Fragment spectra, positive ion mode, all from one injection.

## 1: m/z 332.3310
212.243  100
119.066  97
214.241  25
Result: Ion formula C23H42N+; adduct and structure open. A better scan would help confirm this. Much of the strong signal is not assigned to this ion. Elutes at 434 s.

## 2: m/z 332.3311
332.332  100 "precursor"
119.086  76 "C9H11+"
212.238  21 "C14H30N+ loss of C9H12"
214.253  3 "C14H32N+ loss of C9H10"
Result: Likely dodecyl-[(4-ethylphenyl)methyl]-dimethylazanium, CCCCCCCCCCCC[N+](C)(C)Cc1ccc(CC)cc1 or a close isomer (C23H42N, [M]+). Class: Benzene and substituted derivatives. Elutes at 445 s.
Possible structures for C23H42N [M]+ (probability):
- dodecyl-[(4-ethylphenyl)methyl]-dimethylazanium, CCCCCCCCCCCC[N+](C)(C)Cc1ccc(CC)cc1 72%
- other 28%

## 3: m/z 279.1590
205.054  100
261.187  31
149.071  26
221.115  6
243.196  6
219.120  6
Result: Ion formula C16H23O4+; adduct and structure open. A better scan would help confirm this. Much of the strong signal is not assigned to this ion. Elutes at 435 s.

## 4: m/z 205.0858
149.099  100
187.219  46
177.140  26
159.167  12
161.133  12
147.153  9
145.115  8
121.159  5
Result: Best ion formula, uncertain: C12H13O3+. A better scan would help confirm this. Much of the strong signal is not assigned to this ion. Elutes at 442 s.

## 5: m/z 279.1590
149.024  100 "C8H5O3+ loss of C8H18O"
279.157  45 "precursor"
137.096  12 "C9H13O+ loss of C7H10O3"
121.101  7 "C9H13+ loss of C7H10O4"
109.101  7 "C8H13+ loss of C8H10O4"
123.080  7 "C8H11O+ loss of C8H12O3"
261.146  6
261.222  6
261.110  6
151.111  6 "C10H15O+ loss of C6H8O3"
191.104  6
177.128  5 "C12H17O+ loss of C4H6O3"
243.138  5 "C16H19O2+ loss of 2 H2O"
191.142  5 "C13H19O+ loss of C3H4O3"
123.117  5 "C9H15+ loss of C7H8O4"
95.085  4 "C7H11+ loss of C9H12O4"
Result: C16H23O4+; most likely C16H22O4 as [M+H]+. No structure assigned. Class: Benzene and substituted derivatives. Elutes at 435 s.
Possible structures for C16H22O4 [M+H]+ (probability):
- Dibutyl phthalate, CCCCOC(=O)c1ccccc1C(=O)OCCCC 30%
- Diisobutyl phthalate, CC(C)COC(=O)c1ccccc1C(=O)OCC(C)C 8%
- MEHP, CCCCC(CC)COC(=O)c1ccccc1C(=O)O 6%
- Octyl hydrogen phthalate, CCCCCCCCOC(=O)c1ccccc1C(=O)O 5%
- Di-tert-butyl phthalate, CC(C)(C)OC(=O)c1ccccc1C(=O)OC(C)(C)C 4%
- other 47%

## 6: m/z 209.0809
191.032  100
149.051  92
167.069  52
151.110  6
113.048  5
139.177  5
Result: Best ion formula, uncertain: C11H13O4+. A better scan would help confirm this. Much of the strong signal is not assigned to this ion. Elutes at 449 s.

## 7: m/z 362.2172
99.044  100 "C5H7O2+"
97.065  60 "C6H9O+"
113.060  48 "C6H9O2+"
101.060  47 "C5H9O2+"
123.081  40 "C8H11O+"
115.075  37 "C6H11O2+"
119.086  31 "C9H11+"
95.085  26 "C7H11+"
157.085  23 "C8H13O3+"
137.097  22
111.081  21 "C7H11O+"
109.101  18 "C8H13+"
131.070  15 "C6H11O3+"
149.132  14 "C11H17+"
99.080  13 "C6H11O+"
121.101  13 "C9H13+"
120.088  12
108.870  11
322.338  11
241.272  10
105.889  10
Result: C17H32NO7+; most likely C17H28O7 as [M+NH4]+. No structure assigned. Elutes at 446 s.

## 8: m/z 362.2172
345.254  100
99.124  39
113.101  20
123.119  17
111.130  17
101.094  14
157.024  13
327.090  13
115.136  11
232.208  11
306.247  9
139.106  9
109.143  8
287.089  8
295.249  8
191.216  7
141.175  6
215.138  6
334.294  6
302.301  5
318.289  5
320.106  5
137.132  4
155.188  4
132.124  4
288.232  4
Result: Ion formula C17H32NO7+; adduct and structure open. A better scan would help confirm this. Much of the strong signal is not assigned to this ion. Elutes at 446 s.

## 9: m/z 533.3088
109.101  100 "C8H13+"
123.081  95 "C8H11O+"
123.117  75 "C9H15+"
123.042  72 "C5H8NaO2+"
255.121  72 "C11H20NaO5+"
97.065  72 "C6H9O+"
181.084  55 "C8H14NaO3+"
95.085  54 "C7H11+"
515.357  51
99.044  50 "C5H7O2+"
137.097  48 "C9H13O+"
137.132  47 "C10H17+"
195.100  46 "C9H16NaO3+"
211.094  46 "C9H16NaO4+"
121.101  43 "C9H13+"
111.080  39 "C7H11O+"
151.149  39 "C11H19+"
109.064  38 "C7H9O+"
445.385  37
97.102  36 "C7H13+"
115.075  34 "C6H11O2+"
471.373  34
111.117  33 "C8H15+"
113.059  32 "C6H9O2+"
473.358  32
177.112  32
93.069  31 "C7H9+"
193.936  31
169.090  30
417.247  30
183.947  29
188.917  29
98.128  28
283.273  28
263.828  27
Result: Best ion formula, uncertain: C28H46NaO8+. A better scan would help confirm this. Elutes at 450 s.

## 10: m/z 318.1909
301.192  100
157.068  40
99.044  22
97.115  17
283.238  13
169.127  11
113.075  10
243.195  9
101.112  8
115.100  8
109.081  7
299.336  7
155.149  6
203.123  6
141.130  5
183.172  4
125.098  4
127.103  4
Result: Ion formula C15H28NO6+; adduct and structure open. A better scan would help confirm this. Much of the strong signal is not assigned to this ion. Elutes at 438 s.

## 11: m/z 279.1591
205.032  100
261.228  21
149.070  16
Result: Ion formula C16H23O4+; adduct and structure open. A better scan would help confirm this. Much of the strong signal is not assigned to this ion. Elutes at 445 s.

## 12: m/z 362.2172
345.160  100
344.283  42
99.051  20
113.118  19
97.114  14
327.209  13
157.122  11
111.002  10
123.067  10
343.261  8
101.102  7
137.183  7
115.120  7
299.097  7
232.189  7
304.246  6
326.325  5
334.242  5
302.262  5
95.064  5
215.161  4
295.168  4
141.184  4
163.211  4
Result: Ion formula C17H32NO7+; adduct and structure open. A better scan would help confirm this. Much of the strong signal is not assigned to this ion. Elutes at 436 s.

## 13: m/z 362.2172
99.044  100 "C5H7O2+"
97.065  70 "C6H9O+"
113.060  46 "C6H9O2+"
115.075  45 "C6H11O2+"
119.086  35 "C9H11+"
131.071  31 "C6H11O3+"
123.081  27 "C8H11O+"
111.080  25 "C7H11O+"
101.059  25 "C5H9O2+"
123.117  22 "C9H15+"
121.102  19 "C9H13+"
344.264  17
157.086  17 "C8H13O3+"
137.097  15 "C9H13O+"
95.085  15 "C7H11+"
232.734  15
132.139  15
151.111  14 "C10H15O+"
109.066  13 "C7H9O+"
284.289  11
107.075  11
352.049  11
291.129  11
Result: C17H32NO7+; most likely C17H28O7 as [M+NH4]+. No structure assigned. Elutes at 435 s.

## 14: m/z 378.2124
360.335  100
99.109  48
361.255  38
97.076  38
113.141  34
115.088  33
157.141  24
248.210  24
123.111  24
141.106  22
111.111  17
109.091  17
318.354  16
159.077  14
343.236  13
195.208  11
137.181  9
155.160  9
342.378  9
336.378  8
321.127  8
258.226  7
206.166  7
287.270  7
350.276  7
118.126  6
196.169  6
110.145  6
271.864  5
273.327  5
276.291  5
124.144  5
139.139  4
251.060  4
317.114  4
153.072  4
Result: Fragments with one fitting formula: 159.077 C6H11N2O3+, 97.076 C5H9N2+. Formula: undetermined. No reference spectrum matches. Elutes at 445 s.

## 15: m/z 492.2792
99.044  100 "C5H7O2+"
97.065  95 "C6H9O+"
473.361  75
113.060  61 "C6H9O2+"
115.075  51 "C6H11O2+"
131.070  46 "C6H11O3+"
123.080  42 "C8H11O+"
403.353  35
101.060  33 "C5H9O2+"
111.081  32 "C7H11O+"
95.085  32 "C7H11+"
184.073  30 "C9H12O4+•"
429.372  24
474.359  20
157.088  19 "C11H11N+•"
137.098  15
109.100  14
121.101  14 "C9H13+"
420.755  14
248.186  13 "C12H26NO4+"
125.060  13 "C7H9O2+"
404.361  13
292.091  12
191.184  12
177.883  12
98.912  11
99.110  11
Result: Best ion formula, uncertain: C23H42NO10+. Elutes at 438 s.

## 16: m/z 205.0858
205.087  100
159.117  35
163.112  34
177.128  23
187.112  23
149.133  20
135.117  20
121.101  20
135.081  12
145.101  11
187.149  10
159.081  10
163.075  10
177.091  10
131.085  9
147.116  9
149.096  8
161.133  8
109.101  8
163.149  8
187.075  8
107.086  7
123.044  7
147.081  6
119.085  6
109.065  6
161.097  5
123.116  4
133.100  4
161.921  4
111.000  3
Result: Best ion formula, uncertain: C12H13O3+. A better scan would help confirm this. Elutes at 441 s.

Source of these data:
Source: Homo sapiens
MS platform: LTQ Orbitrap Velos
Study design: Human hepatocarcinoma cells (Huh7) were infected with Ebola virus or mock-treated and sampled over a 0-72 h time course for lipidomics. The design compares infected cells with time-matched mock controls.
Sample metadata: material: hepatocarcinoma cell line cells; time: 24 h; extract: chloroform/methanol lipid phase (MPLEx); treatment: Ebola virus infection; method: lipidomics LC-MS/MS positive mode, LTQ Orbitrap Velos
Data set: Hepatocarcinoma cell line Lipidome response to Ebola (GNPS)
